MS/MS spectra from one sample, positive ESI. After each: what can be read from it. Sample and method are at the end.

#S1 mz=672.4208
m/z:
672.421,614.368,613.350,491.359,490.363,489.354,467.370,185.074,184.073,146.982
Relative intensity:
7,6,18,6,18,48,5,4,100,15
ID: Ion formula probably C33H64NNaO9P+. (p = 0.63). RT = 7.9 min.
Peak formulas, by exact mass: 146.982 C2H5NaO4P+; 613.350 C30H55NaO9P+ (loss of C3H9N); 672.421 C33H64NNaO9P+ precursor

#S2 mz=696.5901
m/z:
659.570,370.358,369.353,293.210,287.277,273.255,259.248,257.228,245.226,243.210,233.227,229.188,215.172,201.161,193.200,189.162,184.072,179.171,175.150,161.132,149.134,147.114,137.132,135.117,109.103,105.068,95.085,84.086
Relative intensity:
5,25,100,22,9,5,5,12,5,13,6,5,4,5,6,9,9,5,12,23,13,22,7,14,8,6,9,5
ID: Likely formula C45H74O4 ([M+NH4]+, ion C45H78NO4+). Likely class: Steroids and steroid derivatives. (p = 0.76). RT = 9.3 min.
Peak formulas, by exact mass: 95.085 C7H11+; 135.117 C10H15+; 137.132 C10H17+; 161.132 C12H17+; 189.162 C14H21+; 233.227 C17H29+; 243.210 C18H27+; 245.226 C18H29+; 257.228 C19H29+; 273.255 C20H33+; 293.210 C18H29O3+; 369.353 C27H45+

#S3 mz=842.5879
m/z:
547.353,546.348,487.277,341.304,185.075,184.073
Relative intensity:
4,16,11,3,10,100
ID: Likely formula C46H84NO10P ([M+H]+, ion C46H85NO10P+). (p = 0.84). RT = 7.3 min

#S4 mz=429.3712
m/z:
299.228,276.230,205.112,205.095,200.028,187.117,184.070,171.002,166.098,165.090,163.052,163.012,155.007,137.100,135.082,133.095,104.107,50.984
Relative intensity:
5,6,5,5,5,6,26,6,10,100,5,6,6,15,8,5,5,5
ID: Ion formula probably C29H49O2+. (p = 0.90). RT = 7.5 min.
Peak formulas, by exact mass: 165.090 C10H13O2+

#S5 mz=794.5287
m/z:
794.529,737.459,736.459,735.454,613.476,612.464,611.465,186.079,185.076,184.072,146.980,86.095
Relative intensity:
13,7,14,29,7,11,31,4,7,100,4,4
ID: Ion formula probably C42H78NNaO9P+. A better scan would help confirm this. (p = 0.79). RT = 8.8 min.
Peak formulas, by exact mass: 146.980 C2H5NaO4P+; 735.454 C39H69NaO9P+ (loss of C3H9N); 794.529 C42H78NNaO9P+ precursor

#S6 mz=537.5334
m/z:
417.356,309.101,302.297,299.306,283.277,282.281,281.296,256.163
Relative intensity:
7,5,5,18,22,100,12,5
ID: [M+H]+ of C34H68N2O2; a weak lead is N-[2-(hexadecanoylamino)ethyl]hexadecanamide, CCCCCCCCCCCCCCCC(=O)NCCNC(=O)CCCCCCCCCCCCCCC or something close to it. (p = 0.67). RT = 10.1 min.
Peak formulas, by exact mass: 281.296 C18H37N2+; 282.281 C18H36NO+; 299.306 C18H39N2O+
Ranked candidates for C34H68N2O2 [M+H]+: N-[2-(hexadecanoylamino)ethyl]hexadecanamide, CCCCCCCCCCCCCCCC(=O)NCCNC(=O)CCCCCCCCCCCCCCC (0.67); other (0.33)

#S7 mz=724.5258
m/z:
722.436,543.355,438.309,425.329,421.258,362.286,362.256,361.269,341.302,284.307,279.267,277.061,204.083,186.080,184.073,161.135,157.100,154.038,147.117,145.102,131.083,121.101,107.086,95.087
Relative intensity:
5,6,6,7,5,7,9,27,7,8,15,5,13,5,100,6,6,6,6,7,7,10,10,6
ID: Ion formula probably C41H75NO7P+. (p = 0.74). RT = 8.1 min.
Peak formulas, by exact mass: 107.086 C8H11+; 121.101 C9H13+; 147.117 C11H15+; 157.100 C12H13+; 277.061 C14H14O4P+; 279.267 C19H35O+; 341.302 C21H41O3+; 362.286 C26H36N+

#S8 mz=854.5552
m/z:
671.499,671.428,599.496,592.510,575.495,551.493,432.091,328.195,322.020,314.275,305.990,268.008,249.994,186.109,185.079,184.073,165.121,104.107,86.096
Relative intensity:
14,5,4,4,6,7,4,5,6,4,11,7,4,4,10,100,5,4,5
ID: Ion formula probably C46H81NO11P+. (p = 0.72). RT = 9.5 min.
Peak formulas, by exact mass: 86.096 C5H12N+; 104.107 C5H14NO+; 249.994 C3H9NO10P+; 268.008 C10H6NO8+; 328.195 C13H30NO8+; 671.428 C36H64O9P+

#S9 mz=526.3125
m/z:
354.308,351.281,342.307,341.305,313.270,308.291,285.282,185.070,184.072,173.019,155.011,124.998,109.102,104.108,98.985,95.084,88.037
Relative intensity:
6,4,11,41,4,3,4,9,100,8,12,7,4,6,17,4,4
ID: Tentatively the lipid LPS 18:0 (C24H48NO9P, [M+H]+). (p = 0.56). RT = 7.2 min.
Peak formulas, by exact mass: 95.084 C7H11+; 98.985 H4O4P+; 109.102 C8H13+; 155.011 C3H8O5P+; 341.305 C21H41O3+

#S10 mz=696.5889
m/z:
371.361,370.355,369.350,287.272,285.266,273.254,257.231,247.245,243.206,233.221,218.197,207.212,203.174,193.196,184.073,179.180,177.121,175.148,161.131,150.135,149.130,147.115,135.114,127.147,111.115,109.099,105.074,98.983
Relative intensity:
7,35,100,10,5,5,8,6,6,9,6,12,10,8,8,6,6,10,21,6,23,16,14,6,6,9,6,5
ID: Likely the lipid CE 18:3;O2 (C45H74O4, [M+NH4]+). (p = 0.76). RT = 9.9 min.
Peak formulas, by exact mass: 111.115 C8H15+; 127.147 C9H19+; 161.131 C12H17+; 175.148 C13H19+; 179.180 C13H23+; 193.196 C14H25+; 207.212 C15H27+; 287.272 C21H35+; 369.350 C27H45+

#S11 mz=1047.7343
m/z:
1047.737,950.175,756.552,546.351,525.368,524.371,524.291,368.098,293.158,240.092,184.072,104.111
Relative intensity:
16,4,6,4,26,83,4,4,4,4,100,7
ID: Ion formula probably C52H109N2O14P2+. RT = 7.3 min

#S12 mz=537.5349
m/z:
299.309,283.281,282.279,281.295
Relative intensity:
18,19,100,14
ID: [M+H]+ of C34H68N2O2; a weak lead is N-[2-(hexadecanoylamino)ethyl]hexadecanamide, CCCCCCCCCCCCCCCC(=O)NCCNC(=O)CCCCCCCCCCCCCCC or something close to it. (p = 0.68). RT = 10.2 min.
Peak formulas, by exact mass: 281.295 C18H37N2+; 282.279 C18H36NO+
Ranked candidates for C34H68N2O2 [M+H]+: N-[2-(hexadecanoylamino)ethyl]hexadecanamide, CCCCCCCCCCCCCCCC(=O)NCCNC(=O)CCCCCCCCCCCCCCC (0.68); other (0.32)

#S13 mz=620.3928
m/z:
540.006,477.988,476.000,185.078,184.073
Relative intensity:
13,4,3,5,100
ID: Ion formula probably C31H59NO9P+. RT = 7.2 min

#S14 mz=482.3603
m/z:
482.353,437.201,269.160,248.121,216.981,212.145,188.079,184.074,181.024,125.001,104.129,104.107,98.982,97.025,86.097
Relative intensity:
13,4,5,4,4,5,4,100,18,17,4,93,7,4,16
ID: Likely the lipid LPC O-16:0 (C24H52NO6P, [M+H]+). (p = 0.72). RT = 6.9 min.
Peak formulas, by exact mass: 86.097 C5H12N+; 104.107 C5H14NO+; 212.145 C15H18N+

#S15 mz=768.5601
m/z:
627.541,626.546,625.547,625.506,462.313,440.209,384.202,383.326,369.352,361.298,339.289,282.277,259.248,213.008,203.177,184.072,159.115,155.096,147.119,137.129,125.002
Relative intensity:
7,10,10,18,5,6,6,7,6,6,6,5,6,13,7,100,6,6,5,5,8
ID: Ion formula probably C43H79NO8P+. A better scan would help confirm this. (p = 0.88). RT = 10.0 min.
Peak formulas, by exact mass: 159.115 C12H15+; 282.277 C18H36NO+; 339.289 C21H39O3+; 369.352 C27H45+; 462.313 C27H45NO3P+

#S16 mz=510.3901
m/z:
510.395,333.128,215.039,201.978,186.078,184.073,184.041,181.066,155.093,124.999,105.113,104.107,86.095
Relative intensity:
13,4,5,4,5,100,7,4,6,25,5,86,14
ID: Likely the lipid LPC O-18:0 (C26H56NO6P, [M+H]+). (p = 0.76). RT = 7.6 min.
Peak formulas, by exact mass: 86.095 C5H12N+; 104.107 C5H14NO+; 124.999 C2H6O4P+; 510.395 C26H57NO6P+ precursor

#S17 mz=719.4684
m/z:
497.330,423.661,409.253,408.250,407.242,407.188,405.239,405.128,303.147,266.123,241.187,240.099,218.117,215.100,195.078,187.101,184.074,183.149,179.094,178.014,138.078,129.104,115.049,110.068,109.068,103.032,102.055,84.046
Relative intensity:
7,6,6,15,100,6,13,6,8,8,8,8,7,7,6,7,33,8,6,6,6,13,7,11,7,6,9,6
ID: Small ions: 115.049 C4H7N2O2+, 102.055 C4H8NO2+. RT = 6.2 min

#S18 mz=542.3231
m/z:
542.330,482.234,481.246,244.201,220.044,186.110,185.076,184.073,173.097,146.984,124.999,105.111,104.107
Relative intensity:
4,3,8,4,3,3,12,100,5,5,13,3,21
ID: Likely the lipid LPC 20:5 (C28H48NO7P, [M+H]+). (p = 0.80). RT = 6.2 min.
Peak formulas, by exact mass: 104.107 C5H14NO+; 124.999 C2H6O4P+; 146.984 C4H4O4P+; 173.097 C12H13O+; 542.330 C28H49NO7P+ precursor

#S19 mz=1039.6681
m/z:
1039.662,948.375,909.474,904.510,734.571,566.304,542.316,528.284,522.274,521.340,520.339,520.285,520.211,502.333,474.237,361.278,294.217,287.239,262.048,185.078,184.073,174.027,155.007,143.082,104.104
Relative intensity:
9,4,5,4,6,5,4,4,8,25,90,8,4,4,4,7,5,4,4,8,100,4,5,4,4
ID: Ion formula probably C52H101N2O14P2+. Some main peaks are unassigned, so the spectrum may be mixed. RT = 6.4 min

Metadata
Sample origin: Mus musculus
Instrument: maXis
Study design: Blood samples from antibiotic-treated mice were profiled by mass spectrometry.
Method: maXis qTOF
Material: blood
Data set: Antibiotic Mice blood 2.11.19
